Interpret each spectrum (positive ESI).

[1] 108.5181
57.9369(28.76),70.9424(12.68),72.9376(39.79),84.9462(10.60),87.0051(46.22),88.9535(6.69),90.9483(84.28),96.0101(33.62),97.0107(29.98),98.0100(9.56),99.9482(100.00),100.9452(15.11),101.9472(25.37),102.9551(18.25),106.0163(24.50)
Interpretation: Reads as inorganic or metal-containing ion. Estimated probability 0.80. Retention time: 735 s.

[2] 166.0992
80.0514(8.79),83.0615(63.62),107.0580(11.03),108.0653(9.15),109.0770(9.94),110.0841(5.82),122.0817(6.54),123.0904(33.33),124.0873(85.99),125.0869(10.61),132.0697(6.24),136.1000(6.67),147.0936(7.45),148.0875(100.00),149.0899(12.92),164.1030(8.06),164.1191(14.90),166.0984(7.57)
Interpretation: Ion formula probably C8H12N3O+. Estimated probability 0.53. Retention time: 731 s.
Assigned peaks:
80.0514 C5H6N+ loss of C3H6N2O
83.0615 C4H7N2+ loss of C4H5NO
109.0770 C6H9N2+ loss of C2H3NO
123.0904 C7H11N2+ loss of HNCO
124.0873 C6H10N3+ loss of C2H2O
148.0875 C8H10N3+ loss of H2O
166.0984 precursor

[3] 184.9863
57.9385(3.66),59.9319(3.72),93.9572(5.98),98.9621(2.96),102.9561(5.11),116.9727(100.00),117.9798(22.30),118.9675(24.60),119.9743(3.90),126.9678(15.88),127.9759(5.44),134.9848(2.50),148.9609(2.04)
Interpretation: Reads as inorganic or metal-containing ion. Estimated probability 0.80. Retention time: 706 s.

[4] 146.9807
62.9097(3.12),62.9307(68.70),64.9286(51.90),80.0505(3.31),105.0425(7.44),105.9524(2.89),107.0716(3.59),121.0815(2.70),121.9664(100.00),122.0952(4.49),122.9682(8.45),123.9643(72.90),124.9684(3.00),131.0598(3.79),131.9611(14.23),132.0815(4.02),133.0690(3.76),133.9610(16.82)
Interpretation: Reads as inorganic or metal-containing ion. Estimated probability 0.80. Retention time: 732 s.

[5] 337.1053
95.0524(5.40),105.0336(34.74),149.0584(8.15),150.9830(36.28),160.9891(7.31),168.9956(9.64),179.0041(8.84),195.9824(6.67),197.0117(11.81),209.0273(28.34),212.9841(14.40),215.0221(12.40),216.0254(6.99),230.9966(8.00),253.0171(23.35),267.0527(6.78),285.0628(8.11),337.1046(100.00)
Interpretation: Ion formula probably C18H18NaO5+. This scan alone may not settle the call. Retention time: 750 s.

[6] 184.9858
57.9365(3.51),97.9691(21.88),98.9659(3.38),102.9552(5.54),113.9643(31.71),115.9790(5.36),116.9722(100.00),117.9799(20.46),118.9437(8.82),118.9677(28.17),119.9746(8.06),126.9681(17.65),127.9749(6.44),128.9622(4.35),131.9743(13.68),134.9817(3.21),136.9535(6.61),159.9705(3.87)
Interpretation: Reads as inorganic or metal-containing ion. Estimated probability 0.80. Retention time: 735 s.

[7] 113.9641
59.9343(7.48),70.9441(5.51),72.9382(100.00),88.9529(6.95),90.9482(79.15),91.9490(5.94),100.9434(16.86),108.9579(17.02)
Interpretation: Reads as inorganic or metal-containing ion. Estimated probability 0.80. Retention time: 742 s.

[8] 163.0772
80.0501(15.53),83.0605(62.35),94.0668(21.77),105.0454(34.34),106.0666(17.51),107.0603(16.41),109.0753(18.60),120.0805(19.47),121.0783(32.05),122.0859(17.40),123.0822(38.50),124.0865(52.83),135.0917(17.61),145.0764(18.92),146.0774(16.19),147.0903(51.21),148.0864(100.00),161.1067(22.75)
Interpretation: Fragments with one fitting formula: 94.0668 C6H8N+. Retention time: 732 s.

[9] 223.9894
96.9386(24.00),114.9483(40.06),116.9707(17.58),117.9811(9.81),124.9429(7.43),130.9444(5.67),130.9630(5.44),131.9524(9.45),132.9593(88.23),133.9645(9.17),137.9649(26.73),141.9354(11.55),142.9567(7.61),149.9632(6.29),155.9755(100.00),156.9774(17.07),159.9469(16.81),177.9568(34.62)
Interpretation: Reads as inorganic or metal-containing ion. Estimated probability 0.80. Retention time: 729 s.

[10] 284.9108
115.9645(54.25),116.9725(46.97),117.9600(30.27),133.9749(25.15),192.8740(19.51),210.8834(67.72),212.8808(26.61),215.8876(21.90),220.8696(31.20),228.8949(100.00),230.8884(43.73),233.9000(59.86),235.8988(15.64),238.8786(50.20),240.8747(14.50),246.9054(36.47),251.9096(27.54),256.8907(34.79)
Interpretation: Reads as inorganic or metal-containing ion. Estimated probability 0.80. Retention time: 725 s.

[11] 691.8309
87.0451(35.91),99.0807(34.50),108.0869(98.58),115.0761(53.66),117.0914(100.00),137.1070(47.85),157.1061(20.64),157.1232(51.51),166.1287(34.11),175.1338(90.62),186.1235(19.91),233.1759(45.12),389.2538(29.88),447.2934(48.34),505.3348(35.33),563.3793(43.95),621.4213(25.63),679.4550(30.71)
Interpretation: Fragments with one fitting formula: 87.0451 C4H7O2+. Retention time: 724 s.

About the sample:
Source: Homo sapiens
Instrument: maXis
Preparation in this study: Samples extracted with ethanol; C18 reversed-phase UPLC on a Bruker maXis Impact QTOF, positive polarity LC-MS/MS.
Material: oral cavity swab
Clinical group: healthy late preterm infant
Method: C18 RP-UPLC maXis Impact positive mode
Keywords: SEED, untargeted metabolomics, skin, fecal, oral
